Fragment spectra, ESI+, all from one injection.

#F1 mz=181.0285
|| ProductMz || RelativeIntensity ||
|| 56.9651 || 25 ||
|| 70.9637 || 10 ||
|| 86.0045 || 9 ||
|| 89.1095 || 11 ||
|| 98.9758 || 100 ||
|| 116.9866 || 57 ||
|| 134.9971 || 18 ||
Reads as inorganic or metal-containing ion. Observed at 3.8 min. CE 35.

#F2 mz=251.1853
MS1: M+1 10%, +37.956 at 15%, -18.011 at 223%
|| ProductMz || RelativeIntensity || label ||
|| 57.0337 || 16 || C3H5O+ (C9H22O4 lost) ||
|| 59.0495 || 100 || C3H7O+ (C9H20O4 lost) ||
|| 72.0128 || 4 ||  ||
|| 117.0915 || 9 || C6H13O2+ (C6H14O3 lost) ||
|| 209.0248 || 5 ||  ||
[M+H]+ of C12H26O5; a weak lead is Tetrapropylene glycol, CC(O)COC(C)COC(C)COC(C)CO or something close to it. Likely class: Organooxygen compounds. Observed at 3.8 min. CE 35.
Candidates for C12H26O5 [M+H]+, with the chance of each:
Tetrapropylene glycol, CC(O)COC(C)COC(C)COC(C)CO: 38%
CC(O)COCC(C)OC(C)COCC(C)O: 7%
1-[2-[2-(2-hydroxypropoxy)propoxy]propoxy]propan-2-ol, CC(O)COCC(C)OCC(C)OCC(C)O: 6%
3-[3-[3-(3-hydroxypropoxy)propoxy]propoxy]propan-1-ol, OCCCOCCCOCCCOCCCO: 4%
something else: 45%

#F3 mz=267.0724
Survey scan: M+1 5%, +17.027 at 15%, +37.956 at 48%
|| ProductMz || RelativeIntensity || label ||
|| 54.0318 || 3 ||  ||
|| 59.9676 || 3 ||  ||
|| 90.0287 || 3 ||  ||
|| 98.9846 || 6 ||  ||
|| 125.0596 || 3 ||  ||
|| 137.0464 || 100 || C5H5N4O+ (C5H6O4 lost) ||
|| 141.9840 || 3 ||  ||
|| 256.3156 || 3 ||  ||
Best ion formula, uncertain: C10H11N4O5+. Observed at 3.8 min. CE 35.

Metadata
Organism or sample type: Vibrio cholerae
Acquired on: Thermo Fusion Orbitrap
Study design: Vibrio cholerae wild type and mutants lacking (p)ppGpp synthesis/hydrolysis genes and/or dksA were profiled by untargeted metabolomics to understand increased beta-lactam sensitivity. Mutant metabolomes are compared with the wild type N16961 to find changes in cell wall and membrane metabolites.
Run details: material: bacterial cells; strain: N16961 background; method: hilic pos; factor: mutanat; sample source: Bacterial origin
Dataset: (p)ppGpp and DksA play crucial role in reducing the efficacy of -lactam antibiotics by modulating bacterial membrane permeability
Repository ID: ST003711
